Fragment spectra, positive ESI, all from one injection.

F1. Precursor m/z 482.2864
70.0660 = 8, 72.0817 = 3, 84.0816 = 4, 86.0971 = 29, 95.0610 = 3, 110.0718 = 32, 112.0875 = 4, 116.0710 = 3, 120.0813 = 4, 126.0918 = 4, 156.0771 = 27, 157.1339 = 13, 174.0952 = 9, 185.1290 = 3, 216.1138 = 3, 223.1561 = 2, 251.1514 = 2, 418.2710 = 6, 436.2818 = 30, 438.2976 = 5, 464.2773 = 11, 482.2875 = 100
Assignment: C24H40N3O7+; most likely C24H39N3O7 as [M+H]+. No structure assigned. Class: Carboxylic acids and derivatives. Eluted at 9.6 min.
Assigned peaks: m/z 482.2875 C24H40N3O7+ precursor | m/z 464.2773 C24H38N3O6+ loss of H2O | m/z 438.2976 C23H40N3O5+ loss of CO2 | m/z 436.2818 C23H38N3O5+ loss of CH2O2 | m/z 418.2710 C23H36N3O4+ loss of CH2O2 + H2O | m/z 251.1514 C11H23O6+ | m/z 223.1561 C10H23O5+ | m/z 216.1138 C12H14N3O+ | m/z 185.1290 C9H17N2O2+ | m/z 157.1339 C8H17N2O+ | m/z 156.0771 C6H10N3O2+ | m/z 126.0918 C7H12NO+ | m/z 120.0813 C8H10N+ | m/z 116.0710 C5H10NO2+ | m/z 112.0875 C5H10N3+ | m/z 110.0718 C5H8N3+ | m/z 95.0610 C5H7N2+ | m/z 86.0971 C5H12N+ | m/z 84.0816 C5H10N+ | m/z 72.0817 C4H10N+ | m/z 70.0660 C4H8N+

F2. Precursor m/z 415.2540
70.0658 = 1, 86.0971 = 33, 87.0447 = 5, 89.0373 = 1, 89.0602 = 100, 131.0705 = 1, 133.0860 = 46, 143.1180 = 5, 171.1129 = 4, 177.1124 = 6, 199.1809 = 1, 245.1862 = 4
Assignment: Low-mass fragments fit 89.0602 C4H9O2+, 87.0447 C4H7O2+, 86.0971 C5H12N+. Commonly read as 89.0602 (polyethylene glycol unit), 86.0971 (leucine or isoleucine immonium), though other structures fit. Eluted at 9.6 min.

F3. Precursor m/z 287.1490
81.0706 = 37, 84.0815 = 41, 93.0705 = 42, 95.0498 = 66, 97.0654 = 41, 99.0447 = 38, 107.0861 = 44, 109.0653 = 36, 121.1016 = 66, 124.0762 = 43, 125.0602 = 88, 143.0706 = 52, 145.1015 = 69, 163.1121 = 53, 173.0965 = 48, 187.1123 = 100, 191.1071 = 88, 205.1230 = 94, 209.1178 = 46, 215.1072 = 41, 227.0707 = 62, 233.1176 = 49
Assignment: Mass differences fit 3 H2O to 233.1176, C6H12O6 to 107.0861. Low-mass fragments fit 121.1016 C9H13+, 109.0653 C7H9O+, 107.0861 C8H11+, 99.0447 C5H7O2+, 97.0654 C6H9O+, 95.0498 C6H7O+, 93.0705 C7H9+, 84.0815 C5H10N+, 81.0706 C6H9+. Commonly read as 84.0815 (lysine or pipecolate immonium), though other structures fit. Eluted at 9.6 min.

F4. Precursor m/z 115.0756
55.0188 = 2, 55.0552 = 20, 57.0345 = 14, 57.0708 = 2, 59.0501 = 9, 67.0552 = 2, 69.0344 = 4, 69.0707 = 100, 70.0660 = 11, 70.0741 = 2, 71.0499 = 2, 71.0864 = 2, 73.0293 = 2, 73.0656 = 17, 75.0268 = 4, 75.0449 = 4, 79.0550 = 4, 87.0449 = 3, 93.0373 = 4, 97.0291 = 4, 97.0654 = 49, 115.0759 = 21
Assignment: Mass differences fit H2O to 97.0654, C2H2O to 73.0656, CH2O2 to 69.0707, C2H4O2 to 55.0552. Low-mass fragments fit 97.0654 C6H9O+, 73.0656 C4H9O+, 70.0660 C4H8N+, 69.0707 C5H9+, 59.0501 C3H7O+, 57.0345 C3H5O+, 55.0552 C4H7+. Eluted at 9.7 min.

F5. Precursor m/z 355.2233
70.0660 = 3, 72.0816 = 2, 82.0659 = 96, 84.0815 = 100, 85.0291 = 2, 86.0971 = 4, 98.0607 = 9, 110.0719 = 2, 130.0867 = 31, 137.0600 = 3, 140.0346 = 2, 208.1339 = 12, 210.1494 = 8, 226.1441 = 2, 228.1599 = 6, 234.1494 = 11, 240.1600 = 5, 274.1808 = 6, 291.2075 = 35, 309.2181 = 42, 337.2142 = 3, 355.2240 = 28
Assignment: Composition C18H31N2O5+; not identified further. This scan alone may not settle the call. Eluted at 9.7 min.
Assigned peaks: m/z 355.2240 C18H31N2O5+ precursor | m/z 309.2181 C17H29N2O3+ loss of CH2O2 | m/z 291.2075 C17H27N2O2+ loss of CH2O2 + H2O | m/z 274.1808 C17H24NO2+ loss of CH7NO3 | m/z 240.1600 C13H22NO3+ loss of C5H9NO2 | m/z 234.1494 C14H20NO2+ loss of C4H11NO3 | m/z 228.1599 C12H22NO3+ loss of C6H9NO2 | m/z 210.1494 C12H20NO2+ loss of C6H11NO3 | m/z 208.1339 C12H18NO2+ loss of C6H13NO3 | m/z 130.0867 C6H12NO2+ | m/z 98.0607 C5H8NO+ | m/z 84.0815 C5H10N+ | m/z 82.0659 C5H8N+

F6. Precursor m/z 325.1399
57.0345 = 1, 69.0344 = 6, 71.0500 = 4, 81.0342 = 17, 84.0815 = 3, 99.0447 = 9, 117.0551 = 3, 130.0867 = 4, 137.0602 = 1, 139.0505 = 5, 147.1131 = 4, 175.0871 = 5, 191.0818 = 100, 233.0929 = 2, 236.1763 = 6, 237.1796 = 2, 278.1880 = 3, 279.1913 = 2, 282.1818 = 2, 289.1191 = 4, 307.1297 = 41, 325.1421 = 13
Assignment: Likely Quinoxalinedione + 2Methyl +, Cc1cc2[nH]c(=O)c(=O)n(CC(O)C(O)C(O)CO)c2cc1C (C15H20N2O6, [M+H]+). Class: Diazanaphthalenes. Eluted at 9.7 min.
Assigned peaks: m/z 325.1421 C15H21N2O6+ precursor | m/z 307.1297 C15H19N2O5+ loss of H2O | m/z 191.0818 C10H11N2O2+ from *n1c(=O)c(=O)[nH]c2cc(C)c(C)cc21 | m/z 175.0871 C10H11N2O+ loss of C5H10O5 | m/z 147.1131 C6H15N2O2+ loss of C9H6O4 | m/z 139.0505 C6H7N2O2+ loss of C9H14O4 | m/z 99.0447 C5H7O2+ | m/z 81.0342 C5H5O+ | m/z 71.0500 C4H7O+ | m/z 69.0344 C4H5O+
Ranked candidates for C15H20N2O6 [M+H]+: Quinoxalinedione + 2Methyl +, Cc1cc2[nH]c(=O)c(=O)n(CC(O)C(O)C(O)CO)c2cc1C: 0.83 | none of these: 0.17

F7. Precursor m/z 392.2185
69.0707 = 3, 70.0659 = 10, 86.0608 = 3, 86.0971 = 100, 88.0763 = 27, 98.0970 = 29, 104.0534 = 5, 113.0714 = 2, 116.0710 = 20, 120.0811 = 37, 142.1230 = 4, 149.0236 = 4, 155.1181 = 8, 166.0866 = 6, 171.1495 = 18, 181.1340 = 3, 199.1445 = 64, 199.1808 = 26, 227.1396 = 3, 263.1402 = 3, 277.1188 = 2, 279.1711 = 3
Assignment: Tentative composition C20H30N3O5+. Eluted at 9.7 min.
Assigned peaks: m/z 199.1808 C11H23N2O+ loss of C9H7NO4 | m/z 199.1445 C10H19N2O2+ loss of C10H11NO3 | m/z 171.1495 C9H19N2O+ | m/z 166.0866 C9H12NO2+ | m/z 155.1181 C8H15N2O+ | m/z 149.0236 C8H5O3+ | m/z 120.0811 C8H10N+ | m/z 116.0710 C5H10NO2+ | m/z 98.0970 C6H12N+ | m/z 88.0763 C4H10NO+ | m/z 86.0971 C5H12N+ | m/z 70.0659 C4H8N+

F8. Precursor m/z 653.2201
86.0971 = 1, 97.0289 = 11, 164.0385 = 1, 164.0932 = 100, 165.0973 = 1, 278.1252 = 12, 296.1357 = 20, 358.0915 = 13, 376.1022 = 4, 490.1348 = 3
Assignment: [M+H]+ of C24H33N10O10P; a weak lead is CN(C)c1ncnc2c1ncn2C1OC(COP(=O)(O)OCC2OC(n3cnc4c(N(C)C)ncnc43)C(O)C2O)C(O)C1O or something close to it. Class: Purine nucleotides. Eluted at 9.7 min.
Assigned peaks: m/z 97.0289 C5H5O2+
Ranked candidates for C24H33N10O10P [M+H]+: CN(C)c1ncnc2c1ncn2C1OC(COP(=O)(O)OCC2OC(n3cnc4c(N(C)C)ncnc43)C(O)C2O)C(O)C1O: 0.35 | CN(C)c1ncnc2c1ncn2C1OC(COP(=O)(O)OC2C(CO)OC(n3cnc4c(N(C)C)ncnc43)C2O)C(O)C1O (in silico): 0.05 | CN(C)c1ncnc2c1ncn2C1OC(COP(=O)(O)OC2C(O)C(CO)OC2n2cnc3c(N(C)C)ncnc32)C(O)C1O (in silico): 0.05 | none of these: 0.55

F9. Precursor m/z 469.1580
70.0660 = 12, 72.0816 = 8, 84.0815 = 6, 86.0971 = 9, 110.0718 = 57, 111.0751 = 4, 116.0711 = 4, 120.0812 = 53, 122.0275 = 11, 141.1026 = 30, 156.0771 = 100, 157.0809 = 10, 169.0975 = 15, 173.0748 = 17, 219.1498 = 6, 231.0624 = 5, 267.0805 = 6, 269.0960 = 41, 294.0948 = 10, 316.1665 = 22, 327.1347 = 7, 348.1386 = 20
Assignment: C20H29N4O5S2+; most likely C20H28N4O5S2 as [M+H]+. No structure assigned. This scan alone may not settle the call. Eluted at 9.7 min.
Assigned peaks: m/z 348.1386 C17H22N3O3S+ loss of C3H7NO2S | m/z 327.1347 C18H19N2O4+ loss of C2H10N2OS2 | m/z 316.1665 C17H22N3O3+ loss of C3H7NO2S2 | m/z 269.0960 C12H17N2O3S+ | m/z 267.0805 C12H15N2O3S+ | m/z 231.0624 C9H15N2OS2+ | m/z 219.1498 C13H19N2O+ | m/z 173.0748 C7H13N2OS+ | m/z 169.0975 C8H13N2O2+ | m/z 156.0771 C6H10N3O2+ | m/z 141.1026 C7H13N2O+ | m/z 122.0275 C3H8NO2S+ | m/z 120.0812 C8H10N+ | m/z 116.0711 C5H10NO2+ | m/z 110.0718 C5H8N3+ | m/z 86.0971 C5H12N+ | m/z 84.0815 C5H10N+ | m/z 72.0816 C4H10N+ | m/z 70.0660 C4H8N+

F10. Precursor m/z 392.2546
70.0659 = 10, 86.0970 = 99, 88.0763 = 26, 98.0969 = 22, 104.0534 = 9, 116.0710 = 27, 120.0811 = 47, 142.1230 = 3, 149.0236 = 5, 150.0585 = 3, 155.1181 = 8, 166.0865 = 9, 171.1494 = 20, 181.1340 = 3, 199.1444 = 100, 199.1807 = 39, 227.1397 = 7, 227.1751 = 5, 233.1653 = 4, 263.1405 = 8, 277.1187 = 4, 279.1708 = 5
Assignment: [M+H]+ of C21H33N3O4; a weak lead is Leu-Leu-Phe, CC(C)CC(N)C(=O)NC(CC(C)C)C(=O)NC(Cc1ccccc1)C(=O)O or something close to it. Class: Polypeptides. This scan alone may not settle the call. Eluted at 9.7 min.
Assigned peaks: m/z 279.1708 C15H23N2O3+ loss of C6H11NO | m/z 277.1187 C14H17N2O4+ loss of C7H17N | m/z 263.1405 C14H19N2O3+ loss of C7H15NO | m/z 227.1397 C11H19N2O3+ loss of C10H15NO | m/z 199.1807 C11H23N2O+ loss of C10H11NO3 | m/z 199.1444 C10H19N2O2+ loss of C11H15NO2 | m/z 171.1494 C9H19N2O+ | m/z 166.0865 C9H12NO2+ | m/z 155.1181 C8H15N2O+ | m/z 149.0236 C8H5O3+ | m/z 120.0811 C8H10N+ | m/z 116.0710 C5H10NO2+ | m/z 98.0969 C6H12N+ | m/z 88.0763 C4H10NO+ | m/z 86.0970 C5H12N+ | m/z 70.0659 C4H8N+
Ranked candidates for C21H33N3O4 [M+H]+: Leu-Leu-Phe, CC(C)CC(N)C(=O)NC(CC(C)C)C(=O)NC(Cc1ccccc1)C(=O)O: 0.19 | Ile-Leu-Phe, CCC(C)C(N)C(=O)NC(CC(C)C)C(=O)NC(Cc1ccccc1)C(=O)O: 0.05 | Leu-Ile-Phe, CCC(C)C(NC(=O)C(N)CC(C)C)C(=O)NC(Cc1ccccc1)C(=O)O: 0.04 | Ile-Ile-Phe, CCC(C)C(N)C(=O)NC(C(=O)NC(Cc1ccccc1)C(=O)O)C(C)CC: 0.03 | none of these: 0.69

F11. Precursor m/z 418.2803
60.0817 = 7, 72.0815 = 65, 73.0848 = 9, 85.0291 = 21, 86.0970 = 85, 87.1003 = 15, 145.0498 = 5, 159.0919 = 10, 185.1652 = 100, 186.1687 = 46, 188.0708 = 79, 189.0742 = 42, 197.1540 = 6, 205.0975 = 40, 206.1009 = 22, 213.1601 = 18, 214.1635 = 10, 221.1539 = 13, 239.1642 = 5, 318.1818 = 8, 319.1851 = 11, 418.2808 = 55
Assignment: Tentative composition C21H40NO7+. This scan alone may not settle the call. Eluted at 9.7 min.

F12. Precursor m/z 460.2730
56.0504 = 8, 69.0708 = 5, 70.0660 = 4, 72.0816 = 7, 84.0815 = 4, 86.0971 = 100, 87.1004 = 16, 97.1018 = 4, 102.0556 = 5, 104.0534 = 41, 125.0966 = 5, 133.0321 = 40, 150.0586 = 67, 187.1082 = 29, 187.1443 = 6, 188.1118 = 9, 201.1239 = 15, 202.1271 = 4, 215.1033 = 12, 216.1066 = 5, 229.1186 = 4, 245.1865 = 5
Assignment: Tentative composition C23H42NO6S+. Eluted at 9.7 min.
Assigned peaks: m/z 150.0586 C5H12NO2S+ | m/z 133.0321 C5H9O2S+ | m/z 125.0966 C8H13O+ | m/z 104.0534 C4H10NS+ | m/z 102.0556 C4H8NO2+ | m/z 86.0971 C5H12N+ | m/z 72.0816 C4H10N+ | m/z 70.0660 C4H8N+ | m/z 69.0708 C5H9+ | m/z 56.0504 C3H6N+

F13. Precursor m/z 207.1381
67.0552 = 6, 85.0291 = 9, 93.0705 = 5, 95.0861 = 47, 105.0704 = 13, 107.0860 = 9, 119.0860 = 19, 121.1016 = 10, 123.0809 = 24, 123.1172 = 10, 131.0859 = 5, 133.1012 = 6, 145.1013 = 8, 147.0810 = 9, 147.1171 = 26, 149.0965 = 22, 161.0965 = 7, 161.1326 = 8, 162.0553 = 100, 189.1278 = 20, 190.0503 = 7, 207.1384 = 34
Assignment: Composition C13H19O2+; not identified further. Eluted at 9.7 min.
Assigned peaks: m/z 207.1384 C13H19O2+ precursor | m/z 189.1278 C13H17O+ loss of H2O | m/z 161.1326 C12H17+ loss of CH2O2 | m/z 161.0965 C11H13O+ loss of C2H6O | m/z 149.0965 C10H13O+ loss of C3H6O | m/z 147.1171 C11H15+ loss of C2H4O2 | m/z 147.0810 C10H11O+ loss of C3H8O | m/z 145.1013 C11H13+ loss of C2H6O2 | m/z 133.1012 C10H13+ loss of C3H6O2 | m/z 131.0859 C10H11+ loss of C3H8O2 | m/z 123.1172 C9H15+ loss of C4H4O2 | m/z 123.0809 C8H11O+ loss of C5H8O | m/z 121.1016 C9H13+ loss of C4H6O2 | m/z 119.0860 C9H11+ loss of C4H8O2 | m/z 107.0860 C8H11+ loss of C5H8O2 | m/z 105.0704 C8H9+ loss of C5H10O2 | m/z 95.0861 C7H11+ loss of C6H8O2 | m/z 93.0705 C7H9+ loss of C6H10O2 | m/z 85.0291 C4H5O2+ loss of C9H14 | m/z 67.0552 C5H7+ loss of C8H12O2

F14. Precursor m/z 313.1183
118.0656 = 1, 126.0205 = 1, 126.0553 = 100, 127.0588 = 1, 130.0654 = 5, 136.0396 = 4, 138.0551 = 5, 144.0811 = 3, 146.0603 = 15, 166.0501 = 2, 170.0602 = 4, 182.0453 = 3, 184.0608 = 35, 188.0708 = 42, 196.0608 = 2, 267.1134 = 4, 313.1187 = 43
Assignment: Tentatively Calipyridone C, Cc1cc(O)cc(=O)n1C(Cc1c[nH]c2ccccc12)C(=O)O (C17H16N2O4, [M+H]+). Eluted at 9.7 min.
Assigned peaks: m/z 313.1187 C17H17N2O4+ precursor | m/z 188.0708 C11H10NO2+ loss of C6H7NO2 | m/z 184.0608 C8H10NO4+ loss of C9H7N | m/z 170.0602 C11H8NO+ loss of C6H9NO3 | m/z 146.0603 C9H8NO+ loss of C8H9NO3 | m/z 138.0551 C7H8NO2+ loss of C10H9NO2 | m/z 136.0396 C7H6NO2+ loss of C10H11NO2 | m/z 130.0654 C9H8N+ loss of C8H9NO4 | m/z 126.0553 C6H8NO2+ loss of C11H9NO2
Ranked candidates for C17H16N2O4 [M+H]+: Calipyridone C, Cc1cc(O)cc(=O)n1C(Cc1c[nH]c2ccccc12)C(=O)O: 0.52 | none of these: 0.48

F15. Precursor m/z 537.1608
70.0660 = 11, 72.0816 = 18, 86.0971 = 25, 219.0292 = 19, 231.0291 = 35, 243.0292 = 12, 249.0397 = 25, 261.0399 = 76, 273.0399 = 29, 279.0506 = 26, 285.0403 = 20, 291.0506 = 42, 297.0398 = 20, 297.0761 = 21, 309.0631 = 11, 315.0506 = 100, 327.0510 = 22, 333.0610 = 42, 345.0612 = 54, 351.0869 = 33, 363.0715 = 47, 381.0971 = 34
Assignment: Low-mass fragments fit 86.0971 C5H12N+, 72.0816 C4H10N+, 70.0660 C4H8N+. Commonly read as 86.0971 (leucine or isoleucine immonium), though other structures fit. Eluted at 9.7 min.

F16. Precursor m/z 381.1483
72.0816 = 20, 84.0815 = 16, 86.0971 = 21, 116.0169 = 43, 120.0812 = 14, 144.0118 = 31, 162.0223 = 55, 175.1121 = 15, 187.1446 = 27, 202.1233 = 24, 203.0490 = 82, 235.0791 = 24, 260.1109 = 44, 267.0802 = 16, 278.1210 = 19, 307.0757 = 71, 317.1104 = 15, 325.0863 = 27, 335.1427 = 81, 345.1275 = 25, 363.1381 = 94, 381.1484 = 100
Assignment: C18H25N2O5S+; most likely C18H24N2O5S as [M+H]+. No structure assigned. Eluted at 9.7 min.
Assigned peaks: m/z 381.1484 C18H25N2O5S+ precursor | m/z 363.1381 C18H23N2O4S+ loss of H2O | m/z 345.1275 C18H21N2O3S+ loss of 2 H2O | m/z 335.1427 C17H23N2O3S+ loss of CH2O2 | m/z 325.0863 C14H17N2O5S+ loss of C4H8 | m/z 317.1104 C17H19NO3S+• | m/z 307.0757 C14H15N2O4S+ loss of C4H10O | m/z 278.1210 C15H20NO2S+ loss of C3H5NO3 | m/z 267.0802 C12H15N2O3S+ loss of C6H10O2 | m/z 260.1109 C15H18NOS+ loss of C3H7NO4 | m/z 235.0791 C13H15O2S+ loss of C5H10N2O3 | m/z 203.0490 C7H11N2O3S+ loss of C11H14O2 | m/z 202.1233 C13H16NO+ loss of C5H9NO4S | m/z 187.1446 C9H19N2O2+ loss of C9H6O3S | m/z 175.1121 C12H15O+ | m/z 162.0223 C5H8NO3S+ | m/z 144.0118 C5H6NO2S+ | m/z 120.0812 C8H10N+ | m/z 116.0169 C4H6NOS+ | m/z 86.0971 C5H12N+ | m/z 84.0815 C5H10N+ | m/z 72.0816 C4H10N+

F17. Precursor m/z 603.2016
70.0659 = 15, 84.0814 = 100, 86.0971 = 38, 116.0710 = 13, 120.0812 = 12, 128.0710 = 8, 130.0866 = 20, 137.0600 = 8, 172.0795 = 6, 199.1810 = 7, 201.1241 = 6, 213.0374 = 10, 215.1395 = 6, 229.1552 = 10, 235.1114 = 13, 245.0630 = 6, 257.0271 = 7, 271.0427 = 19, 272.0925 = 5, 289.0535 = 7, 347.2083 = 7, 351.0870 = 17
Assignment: Low-mass fragments fit 120.0812 C8H10N+, 116.0710 C5H10NO2+, 86.0971 C5H12N+, 84.0814 C5H10N+, 70.0659 C4H8N+. Commonly read as 86.0971 (leucine or isoleucine immonium), 84.0814 (lysine or pipecolate immonium), 70.0659 (proline immonium), though other structures fit. Eluted at 9.7 min.

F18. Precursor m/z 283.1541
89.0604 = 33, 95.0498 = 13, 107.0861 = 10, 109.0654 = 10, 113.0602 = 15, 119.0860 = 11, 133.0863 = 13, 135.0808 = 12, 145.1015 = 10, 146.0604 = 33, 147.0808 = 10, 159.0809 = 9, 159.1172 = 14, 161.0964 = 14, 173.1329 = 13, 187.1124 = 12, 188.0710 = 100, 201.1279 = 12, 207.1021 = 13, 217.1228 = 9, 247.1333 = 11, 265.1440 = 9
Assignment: C15H23O5+; most likely C15H22O5 as [M+H]+. No structure assigned. Eluted at 9.7 min.
Assigned peaks: m/z 265.1440 C15H21O4+ loss of H2O | m/z 247.1333 C15H19O3+ loss of 2 H2O | m/z 217.1228 C14H17O2+ loss of CH6O3 | m/z 207.1021 C12H15O3+ loss of C3H8O2 | m/z 201.1279 C14H17O+ loss of CH6O4 | m/z 187.1124 C13H15O+ loss of C2H8O4 | m/z 173.1329 C13H17+ loss of C2H6O5 | m/z 161.0964 C11H13O+ loss of C4H10O4 | m/z 159.1172 C12H15+ loss of C3H8O5 | m/z 147.0808 C10H11O+ loss of C5H12O4 | m/z 145.1015 C11H13+ loss of C4H10O5 | m/z 135.0808 C9H11O+ loss of C6H12O4 | m/z 133.0863 C6H13O3+ loss of C9H10O2 | m/z 119.0860 C9H11+ loss of C6H12O5 | m/z 113.0602 C6H9O2+ loss of C9H14O3 | m/z 109.0654 C7H9O+ loss of C8H14O4 | m/z 107.0861 C8H11+ loss of C7H12O5 | m/z 95.0498 C6H7O+ loss of C9H16O4 | m/z 89.0604 C4H9O2+ loss of C11H14O3
Ranked candidates for C15H22O5 [M+H]+: artemisinin, CC1CCC2C(C)C(=O)OC3OC4(C)CCC1C32OO4: 0.16 | CC(C=CC1(O)C2(C)COC1(C)CC(O)C2)=CC(=O)O: 0.08 | none of these: 0.76

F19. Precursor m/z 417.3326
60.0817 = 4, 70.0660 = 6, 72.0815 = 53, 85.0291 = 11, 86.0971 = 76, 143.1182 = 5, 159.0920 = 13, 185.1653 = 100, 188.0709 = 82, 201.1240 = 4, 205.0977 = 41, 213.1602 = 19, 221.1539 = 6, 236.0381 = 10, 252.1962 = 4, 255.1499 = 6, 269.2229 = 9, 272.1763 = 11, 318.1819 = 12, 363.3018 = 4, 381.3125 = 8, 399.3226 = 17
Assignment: C22H45N2O5+; most likely C22H44N2O5 as [M+H]+. No structure assigned. Eluted at 9.7 min.
Assigned peaks: m/z 399.3226 C22H43N2O4+ loss of H2O | m/z 381.3125 C22H41N2O3+ loss of 2 H2O | m/z 363.3018 C22H39N2O2+ loss of 3 H2O | m/z 269.2229 C15H29N2O2+ loss of C7H16O3 | m/z 221.1539 C14H21O2+ loss of C8H24N2O3 | m/z 213.1602 C11H21N2O2+ | m/z 185.1653 C10H21N2O+ | m/z 159.0920 C10H11N2+ | m/z 143.1182 C7H15N2O+ | m/z 86.0971 C5H12N+ | m/z 85.0291 C4H5O2+ | m/z 72.0815 C4H10N+ | m/z 70.0660 C4H8N+

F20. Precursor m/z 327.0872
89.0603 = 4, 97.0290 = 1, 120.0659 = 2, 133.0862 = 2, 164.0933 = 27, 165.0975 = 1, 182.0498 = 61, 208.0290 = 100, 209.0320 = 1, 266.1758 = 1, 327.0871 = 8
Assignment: Tentatively CSc1nc(NC(=O)NC(C(=O)O)C(C)O)c2[nH]cnc2n1 (C11H14N6O4S, [M+H]+). Eluted at 9.7 min.
Assigned peaks: m/z 327.0871 C11H15N6O4S+ precursor | m/z 208.0290 C7H6N5OS+ loss of C4H9NO3
Ranked candidates for C11H14N6O4S [M+H]+: CSc1nc(NC(=O)NC(C(=O)O)C(C)O)c2[nH]cnc2n1: 0.55 | none of these: 0.45

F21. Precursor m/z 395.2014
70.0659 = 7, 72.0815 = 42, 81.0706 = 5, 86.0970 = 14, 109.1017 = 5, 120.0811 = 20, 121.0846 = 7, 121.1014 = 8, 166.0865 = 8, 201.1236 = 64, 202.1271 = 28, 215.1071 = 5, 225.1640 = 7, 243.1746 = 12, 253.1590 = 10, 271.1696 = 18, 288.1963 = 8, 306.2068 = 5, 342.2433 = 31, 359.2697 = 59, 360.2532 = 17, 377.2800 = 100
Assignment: Tentative composition C19H28N3O6+. The selected precursor is its M+1 isotope peak. Eluted at 9.7 min.

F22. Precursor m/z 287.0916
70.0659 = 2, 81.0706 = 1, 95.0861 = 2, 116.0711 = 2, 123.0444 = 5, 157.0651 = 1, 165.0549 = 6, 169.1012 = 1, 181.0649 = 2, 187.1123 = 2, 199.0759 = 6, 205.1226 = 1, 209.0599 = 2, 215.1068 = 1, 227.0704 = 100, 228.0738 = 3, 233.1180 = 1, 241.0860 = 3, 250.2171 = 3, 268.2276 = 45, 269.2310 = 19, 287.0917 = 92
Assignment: Tentative composition C16H15O5+. This scan alone may not settle the call. Eluted at 9.7 min.
Assigned peaks: m/z 287.0917 C16H15O5+ precursor | m/z 227.0704 C14H11O3+ loss of C2H4O2 | m/z 199.0759 C13H11O2+ loss of C3H4O3 | m/z 165.0549 C9H9O3+ loss of C7H6O2 | m/z 123.0444 C7H7O2+ loss of C9H8O3

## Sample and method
Sample origin: Mus musculus
Acquired on: Q-Exactive
Study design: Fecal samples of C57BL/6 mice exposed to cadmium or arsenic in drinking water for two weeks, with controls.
Time: 2 weeks exposure
Material: feces
Strain: C57BL/6
Method: nanoLC Q-Exactive positive DDA
Medium: drinking water
Data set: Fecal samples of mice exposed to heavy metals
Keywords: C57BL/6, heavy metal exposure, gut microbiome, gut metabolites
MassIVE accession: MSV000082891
